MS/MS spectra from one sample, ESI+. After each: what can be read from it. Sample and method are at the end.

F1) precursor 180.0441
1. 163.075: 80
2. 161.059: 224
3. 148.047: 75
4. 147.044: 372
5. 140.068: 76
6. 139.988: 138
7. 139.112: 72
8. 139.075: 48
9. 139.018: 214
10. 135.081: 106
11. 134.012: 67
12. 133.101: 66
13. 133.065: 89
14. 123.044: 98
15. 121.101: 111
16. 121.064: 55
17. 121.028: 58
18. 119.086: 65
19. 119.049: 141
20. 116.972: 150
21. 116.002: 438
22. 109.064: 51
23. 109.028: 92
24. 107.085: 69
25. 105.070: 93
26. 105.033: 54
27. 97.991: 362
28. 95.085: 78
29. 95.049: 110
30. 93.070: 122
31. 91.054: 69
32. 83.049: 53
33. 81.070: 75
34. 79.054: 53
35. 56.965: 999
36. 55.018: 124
Low-mass fragments fit 105.070 C8H9+, 55.018 C3H3O+. No confident formula. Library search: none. RT 348 s.

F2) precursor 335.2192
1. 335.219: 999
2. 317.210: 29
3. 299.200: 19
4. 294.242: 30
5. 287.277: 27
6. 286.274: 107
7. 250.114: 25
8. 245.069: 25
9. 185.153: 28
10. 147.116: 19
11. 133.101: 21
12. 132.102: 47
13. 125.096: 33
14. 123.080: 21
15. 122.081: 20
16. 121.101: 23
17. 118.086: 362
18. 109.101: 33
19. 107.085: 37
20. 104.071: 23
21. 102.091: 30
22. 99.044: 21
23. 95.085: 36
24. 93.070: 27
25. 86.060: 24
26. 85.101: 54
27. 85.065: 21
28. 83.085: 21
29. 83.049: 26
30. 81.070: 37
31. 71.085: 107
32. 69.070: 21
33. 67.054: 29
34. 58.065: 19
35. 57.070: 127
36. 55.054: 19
Tentative composition C18H32NaO4+. This scan alone may not settle the call. RT 349 s.

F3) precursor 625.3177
1. 625.318: 999 C30H50NaO12+ precursor
2. 438.217: 38
3. 437.214: 300 C21H34NaO8+ loss of C9H16O4
4. 415.233: 14 C21H35O8+
5. 249.109: 12 C12H18NaO4+
6. 228.131: 9
7. 227.127: 112 C12H19O4+
8. 212.097: 11
9. 211.094: 245 C9H16NaO4+
10. 193.083: 7
11. 189.112: 54 C9H17O4+
12. 171.101: 12 C9H15O3+
13. 153.090: 8
14. 135.080: 7
15. 125.096: 73 C8H13O+
16. 109.101: 6
17. 107.085: 14 C8H11+
18. 97.101: 41 C7H13+
19. 83.085: 13 C6H11+
20. 67.054: 9
21. 55.054: 9
Tentative composition C30H50NaO12+. RT 349 s.

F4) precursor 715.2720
1. 353.101: 35
2. 327.158: 30
3. 311.091: 25
4. 295.131: 22
5. 247.060: 40
6. 227.127: 47 C12H19O4+
7. 203.107: 92 C13H15O2+
8. 189.091: 57 C12H13O2+
9. 186.055: 31
10. 178.058: 52
11. 177.054: 999 C10H9O3+
12. 175.075: 26
13. 163.075: 37
14. 151.075: 48 C9H11O2+
15. 145.028: 247 C9H5O2+
16. 140.068: 23
17. 137.060: 272 C8H9O2+
18. 133.065: 23
19. 125.096: 36
20. 117.033: 27
21. 107.086: 21
22. 97.101: 24
23. 89.060: 31
24. 81.070: 21
25. 59.049: 33
Tentative composition C40H43O12+. (p = 0.88). RT 347 s.

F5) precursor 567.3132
1. 567.313: 999 C30H47O10+ precursor
2. 549.305: 149 C30H45O9+ loss of H2O
3. 409.219: 59
4. 407.203: 55
5. 397.221: 119 C21H33O7+ loss of C9H14O3
6. 380.215: 35
7. 379.210: 361 C21H31O6+ loss of C9H16O4
8. 323.185: 68 C18H27O5+
9. 305.174: 107 C18H25O4+
10. 245.137: 48 C12H21O5+
11. 227.127: 353 C12H19O4+
12. 211.094: 27
13. 189.112: 454 C9H17O4+
14. 181.084: 34
15. 171.101: 77 C9H15O3+
16. 163.075: 66 C10H11O2+
17. 154.094: 38
18. 153.091: 994 C9H13O2+
19. 143.106: 38
20. 135.080: 63 C9H11O+
21. 125.096: 458 C8H13O+
22. 111.080: 30
23. 109.101: 62 C8H13+
24. 107.085: 111 C8H11+
25. 97.101: 309 C7H13+
26. 95.085: 65 C7H11+
27. 93.070: 53 C7H9+
28. 89.060: 43 C4H9O2+
29. 83.085: 110 C6H11+
30. 81.070: 67 C6H9+
31. 79.054: 68 C6H7+
32. 69.070: 30
33. 69.033: 40
34. 67.054: 94 C5H7+
35. 59.049: 28
36. 55.054: 87 C4H7+
Tentative composition C30H47O10+. Another ion of the same compound would help confirm this. (p = 0.63). RT 349 s.

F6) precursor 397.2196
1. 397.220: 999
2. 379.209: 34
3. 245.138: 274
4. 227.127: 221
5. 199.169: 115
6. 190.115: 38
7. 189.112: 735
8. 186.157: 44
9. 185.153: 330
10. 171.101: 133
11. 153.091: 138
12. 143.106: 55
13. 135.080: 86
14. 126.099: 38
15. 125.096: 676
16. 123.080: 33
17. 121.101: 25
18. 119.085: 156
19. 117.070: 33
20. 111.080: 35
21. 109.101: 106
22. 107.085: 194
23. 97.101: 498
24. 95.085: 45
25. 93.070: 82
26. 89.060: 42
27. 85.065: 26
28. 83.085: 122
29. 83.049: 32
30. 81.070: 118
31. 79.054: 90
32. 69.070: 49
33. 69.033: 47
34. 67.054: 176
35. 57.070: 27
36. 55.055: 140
Low-mass fragments fit 171.101 C9H15O3+, 153.091 C9H13O2+, 143.106 C8H15O2+, 135.080 C9H11O+, 125.096 C8H13O+, 119.085 C9H11+, 109.101 C8H13+, 107.085 C8H11+, 97.101 C7H13+, 95.085 C7H11+, 93.070 C7H9+, 89.060 C4H9O2+, 83.085 C6H11+, 81.070 C6H9+, 79.054 C6H7+, 69.070 C5H9+, 69.033 C4H5O+, 67.054 C5H7+, 55.055 C4H7+. Candidate ion formulas, none certain: C19H34NaO7+ (100% of fragment height). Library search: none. RT 348 s.

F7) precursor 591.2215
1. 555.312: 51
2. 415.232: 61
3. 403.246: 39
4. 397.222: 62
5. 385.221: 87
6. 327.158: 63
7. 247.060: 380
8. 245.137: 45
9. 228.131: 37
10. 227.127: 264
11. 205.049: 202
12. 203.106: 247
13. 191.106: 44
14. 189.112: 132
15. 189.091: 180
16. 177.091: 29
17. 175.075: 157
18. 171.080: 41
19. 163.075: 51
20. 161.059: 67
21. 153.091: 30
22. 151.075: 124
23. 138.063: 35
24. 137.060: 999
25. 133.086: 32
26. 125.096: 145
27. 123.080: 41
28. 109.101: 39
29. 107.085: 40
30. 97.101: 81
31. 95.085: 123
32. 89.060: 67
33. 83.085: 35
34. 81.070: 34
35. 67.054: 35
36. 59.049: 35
Candidate ion formulas, none certain: C33H35O10+ (94% of fragment height). The first would be C33H34O10 as [M+H]+. If C33H35O10+: peaks explained: 327.158 C20H23O4+, 247.060 C13H11O5+, 227.127 C12H19O4+, 205.049 C11H9O4+, 203.106 C13H15O2+, 191.106 C12H15O2+, 189.112 C9H17O4+, 189.091 C12H13O2+, 175.075 C11H11O2+, 171.080 C12H11O+, 163.075 C10H11O2+, 161.059 C10H9O2+, 151.075 C9H11O2+, 137.060 C8H9O2+, 125.096 C8H13O+, 123.080 C8H11O+, 97.101 C7H13+, 95.085 C7H11+, 89.060 C4H9O2+. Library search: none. RT 347 s.

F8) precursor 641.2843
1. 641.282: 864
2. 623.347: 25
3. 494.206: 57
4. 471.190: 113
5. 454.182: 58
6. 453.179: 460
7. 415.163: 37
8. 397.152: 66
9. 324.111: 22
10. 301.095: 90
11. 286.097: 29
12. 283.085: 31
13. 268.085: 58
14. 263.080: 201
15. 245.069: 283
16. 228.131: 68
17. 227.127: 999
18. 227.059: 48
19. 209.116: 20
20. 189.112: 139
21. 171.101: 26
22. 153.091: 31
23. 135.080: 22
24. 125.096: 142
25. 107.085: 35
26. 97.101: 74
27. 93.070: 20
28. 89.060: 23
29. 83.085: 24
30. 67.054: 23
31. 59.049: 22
Low-mass fragments fit 125.096 C8H13O+, 97.101 C7H13+. No confident formula. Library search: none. RT 347 s.

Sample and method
Source given for the study: built environment
Mass spectrometer: Q Exactive
Study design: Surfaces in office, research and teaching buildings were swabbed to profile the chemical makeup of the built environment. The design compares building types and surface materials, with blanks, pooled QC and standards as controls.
Method: C18 positive ESI Q Exactive Plus
Extract: 50% ethanol
Setting: office building
Material: linoleum surface swab
Surface location: floor_addIfOfficeOrLab
Project: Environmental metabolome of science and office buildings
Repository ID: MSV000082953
